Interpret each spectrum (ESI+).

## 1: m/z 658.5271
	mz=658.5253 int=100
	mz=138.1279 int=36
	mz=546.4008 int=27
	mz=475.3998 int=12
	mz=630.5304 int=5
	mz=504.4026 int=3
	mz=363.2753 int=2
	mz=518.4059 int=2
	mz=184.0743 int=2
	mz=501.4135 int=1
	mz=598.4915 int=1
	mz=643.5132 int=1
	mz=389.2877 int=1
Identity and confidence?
Losses from the precursor: CO to 630.5304. By mass alone: 138.1279 C9H16N+. Candidate ion formulas, none certain: C37H72NO8+ (score 0.45, explains 72%). Retention 2400 s.

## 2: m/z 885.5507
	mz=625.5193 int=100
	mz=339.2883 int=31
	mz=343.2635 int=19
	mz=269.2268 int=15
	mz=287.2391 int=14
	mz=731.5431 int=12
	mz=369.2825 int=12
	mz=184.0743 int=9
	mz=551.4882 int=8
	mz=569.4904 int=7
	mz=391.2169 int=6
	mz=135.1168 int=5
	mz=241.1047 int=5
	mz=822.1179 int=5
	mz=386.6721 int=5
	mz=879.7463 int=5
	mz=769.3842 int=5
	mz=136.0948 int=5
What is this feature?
C47H82O13P+; most likely C47H81O13P as [M+H]+. No structure assigned. This scan alone may not settle the call. Retention 2616 s.
Annotated peaks: 135.1168 = C10H15+ | 269.2268 = C20H29+ | 343.2635 = C23H35O2+

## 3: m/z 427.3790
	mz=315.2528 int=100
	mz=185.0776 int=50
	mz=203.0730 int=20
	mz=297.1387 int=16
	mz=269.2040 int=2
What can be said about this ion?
C26H51O4+; most likely C26H50O4 as [M+H]+. No structure assigned. This scan alone may not settle the call. Retention 2840 s.
Candidates for C26H50O4 [M+H]+, with the chance of each: bis (2ethylhexyl) sebacate, CCCCC(CC)COC(=O)CCCCCCCCC(=O)OCC(CC)CCCC 0.20 | Dioctyl sebacate, CCCCCCCCOC(=O)CCCCCCCCC(=O)OCCCCCCCC 0.08 | other 0.72
Annotated peaks: 315.2528 = C18H35O4+

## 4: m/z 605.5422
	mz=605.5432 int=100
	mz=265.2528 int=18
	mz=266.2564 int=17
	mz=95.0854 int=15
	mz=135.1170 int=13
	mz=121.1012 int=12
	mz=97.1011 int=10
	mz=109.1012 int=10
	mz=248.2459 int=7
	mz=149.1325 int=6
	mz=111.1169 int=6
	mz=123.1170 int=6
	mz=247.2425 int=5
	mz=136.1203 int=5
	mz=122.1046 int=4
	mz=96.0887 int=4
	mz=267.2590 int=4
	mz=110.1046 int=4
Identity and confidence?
By mass alone: 149.1325 C11H17+, 135.1170 C10H15+, 123.1170 C9H15+, 121.1012 C9H13+, 111.1169 C8H15+, 109.1012 C8H13+, 97.1011 C7H13+, 95.0854 C7H11+. Retention 2926 s.

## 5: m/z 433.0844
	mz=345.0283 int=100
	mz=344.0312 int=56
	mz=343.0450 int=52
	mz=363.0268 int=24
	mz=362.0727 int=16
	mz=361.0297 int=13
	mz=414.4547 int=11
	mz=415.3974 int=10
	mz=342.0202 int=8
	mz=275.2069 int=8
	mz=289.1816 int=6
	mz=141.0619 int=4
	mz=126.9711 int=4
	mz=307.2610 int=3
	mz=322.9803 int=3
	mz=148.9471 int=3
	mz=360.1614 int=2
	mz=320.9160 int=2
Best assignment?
Candidate ion formulas, none certain: C21H16F3N2O3S+ (score 0.32, explains 48%). Retention 3012 s.

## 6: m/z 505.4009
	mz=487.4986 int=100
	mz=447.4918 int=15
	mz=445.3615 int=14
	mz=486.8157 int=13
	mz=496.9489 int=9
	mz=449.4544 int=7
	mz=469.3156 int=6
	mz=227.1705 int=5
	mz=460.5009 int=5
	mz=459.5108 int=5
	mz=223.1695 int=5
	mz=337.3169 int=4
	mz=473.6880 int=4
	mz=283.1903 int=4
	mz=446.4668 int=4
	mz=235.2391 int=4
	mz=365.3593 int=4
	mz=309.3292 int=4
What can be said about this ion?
Best ion formula, uncertain: C30H53N2O4+. This scan alone may not settle the call. Some main peaks are unassigned, so the spectrum may be mixed. Retention 3106 s.

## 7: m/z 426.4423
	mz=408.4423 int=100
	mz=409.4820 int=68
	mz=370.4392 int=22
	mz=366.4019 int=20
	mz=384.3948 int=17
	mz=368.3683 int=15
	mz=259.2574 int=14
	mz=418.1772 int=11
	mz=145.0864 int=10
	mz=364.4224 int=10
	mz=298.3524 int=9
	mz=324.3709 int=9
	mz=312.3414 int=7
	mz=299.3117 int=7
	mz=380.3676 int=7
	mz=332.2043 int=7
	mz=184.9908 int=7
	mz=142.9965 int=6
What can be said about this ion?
Losses from the precursor: C3H6 to 384.3948. By mass alone: 145.0864 C7H13O3+. Retention 3250 s.

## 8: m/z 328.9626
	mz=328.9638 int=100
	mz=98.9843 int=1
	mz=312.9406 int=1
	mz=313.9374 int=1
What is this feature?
Likely inorganic or metal-containing ion. Retention 3327 s.

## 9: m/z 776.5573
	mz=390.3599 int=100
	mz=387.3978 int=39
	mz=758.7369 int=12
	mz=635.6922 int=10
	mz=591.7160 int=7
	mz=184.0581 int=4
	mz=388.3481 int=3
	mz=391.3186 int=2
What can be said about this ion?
Composition C45H79NO7P+; not identified further. Likely class: Glycerophospholipids. This scan alone may not settle the call. Retention 3376 s.
Annotated peaks: 387.3978 = C28H51+ | 390.3599 = C22H48NO4+

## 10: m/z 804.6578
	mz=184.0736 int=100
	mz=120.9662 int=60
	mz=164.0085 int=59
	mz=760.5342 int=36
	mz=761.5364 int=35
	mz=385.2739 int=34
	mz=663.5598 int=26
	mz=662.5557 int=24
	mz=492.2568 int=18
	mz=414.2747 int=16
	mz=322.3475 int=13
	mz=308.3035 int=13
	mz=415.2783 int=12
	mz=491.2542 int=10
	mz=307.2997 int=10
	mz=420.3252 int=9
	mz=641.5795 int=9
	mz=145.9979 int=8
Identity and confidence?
No annotation. Retention 3670 s.

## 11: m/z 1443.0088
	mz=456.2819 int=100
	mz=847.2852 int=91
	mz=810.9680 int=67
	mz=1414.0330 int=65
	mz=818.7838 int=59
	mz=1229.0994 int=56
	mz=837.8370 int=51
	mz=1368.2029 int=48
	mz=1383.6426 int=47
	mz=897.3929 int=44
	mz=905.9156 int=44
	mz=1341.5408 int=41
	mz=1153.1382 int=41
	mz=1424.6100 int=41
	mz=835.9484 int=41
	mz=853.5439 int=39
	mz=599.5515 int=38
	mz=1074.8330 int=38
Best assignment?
Best ion formula, uncertain: C79H146NO17P2+. Some main peaks are unassigned, so the spectrum may be mixed. Retention 3907 s.

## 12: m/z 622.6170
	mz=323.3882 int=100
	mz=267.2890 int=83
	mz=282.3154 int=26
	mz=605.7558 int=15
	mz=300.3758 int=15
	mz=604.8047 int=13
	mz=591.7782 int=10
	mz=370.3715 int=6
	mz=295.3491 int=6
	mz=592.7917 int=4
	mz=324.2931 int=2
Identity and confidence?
Best ion formula, uncertain: C40H80NO3+. This scan alone may not settle the call. Some main peaks are unassigned, so the spectrum may be mixed. Retention 4153 s.

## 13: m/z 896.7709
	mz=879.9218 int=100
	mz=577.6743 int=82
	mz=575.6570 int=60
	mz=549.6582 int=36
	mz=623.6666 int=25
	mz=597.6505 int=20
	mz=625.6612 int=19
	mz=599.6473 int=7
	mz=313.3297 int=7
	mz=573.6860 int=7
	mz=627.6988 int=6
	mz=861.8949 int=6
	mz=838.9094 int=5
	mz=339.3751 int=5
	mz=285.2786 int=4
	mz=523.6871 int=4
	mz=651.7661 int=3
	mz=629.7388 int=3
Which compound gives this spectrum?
Best ion formula, uncertain: C57H102NO6+. Retention 4201 s.

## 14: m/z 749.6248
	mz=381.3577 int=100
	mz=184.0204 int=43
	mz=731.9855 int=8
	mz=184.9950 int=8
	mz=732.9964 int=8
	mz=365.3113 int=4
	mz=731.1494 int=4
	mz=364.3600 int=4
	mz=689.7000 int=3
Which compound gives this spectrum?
Best ion formula, uncertain: C51H82NaO2+. Another ion of the same compound would help confirm this. Some main peaks are unassigned, so the spectrum may be mixed. Retention 4394 s.

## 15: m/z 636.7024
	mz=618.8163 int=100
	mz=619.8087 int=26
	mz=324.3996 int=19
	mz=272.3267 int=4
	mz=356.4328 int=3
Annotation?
Likely inorganic or metal-containing ion. Retention 4442 s.

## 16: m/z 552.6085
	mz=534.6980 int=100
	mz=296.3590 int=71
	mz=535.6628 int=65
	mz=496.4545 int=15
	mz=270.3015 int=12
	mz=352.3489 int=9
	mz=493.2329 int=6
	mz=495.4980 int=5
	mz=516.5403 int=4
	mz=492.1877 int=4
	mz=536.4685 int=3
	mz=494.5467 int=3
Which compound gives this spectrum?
Likely inorganic or metal-containing ion. Retention 4661 s.

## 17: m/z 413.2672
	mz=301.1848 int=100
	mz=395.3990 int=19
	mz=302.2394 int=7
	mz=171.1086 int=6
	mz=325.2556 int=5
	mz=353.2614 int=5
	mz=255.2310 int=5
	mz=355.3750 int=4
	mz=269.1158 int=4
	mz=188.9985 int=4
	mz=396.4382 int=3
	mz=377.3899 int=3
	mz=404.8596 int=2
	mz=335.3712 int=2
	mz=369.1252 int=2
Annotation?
Best ion formula, uncertain: C24H38NaO4+. Some main peaks are unassigned, so the spectrum may be mixed. Retention 5106 s.

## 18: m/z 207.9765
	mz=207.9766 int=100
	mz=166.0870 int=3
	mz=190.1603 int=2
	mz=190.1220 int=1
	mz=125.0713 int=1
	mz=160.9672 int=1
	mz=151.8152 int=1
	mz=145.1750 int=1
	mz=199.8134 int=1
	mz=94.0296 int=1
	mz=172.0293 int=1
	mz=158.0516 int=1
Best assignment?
No annotation. Retention 5127 s.

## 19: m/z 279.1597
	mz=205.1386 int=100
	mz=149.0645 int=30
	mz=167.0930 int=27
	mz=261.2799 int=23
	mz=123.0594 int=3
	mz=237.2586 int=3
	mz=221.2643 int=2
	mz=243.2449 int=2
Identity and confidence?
Composition C16H23O4+; not identified further. This scan alone may not settle the call. Some main peaks are unassigned, so the spectrum may be mixed. Retention 5406 s.

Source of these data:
Source: Homo sapiens
Mass spectrometer: LTQ Orbitrap Velos
Treatment: mock infection (no virus)
Method: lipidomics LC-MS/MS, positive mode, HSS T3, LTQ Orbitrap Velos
Time: 24 h
Material: primary lung fibroblasts
Study: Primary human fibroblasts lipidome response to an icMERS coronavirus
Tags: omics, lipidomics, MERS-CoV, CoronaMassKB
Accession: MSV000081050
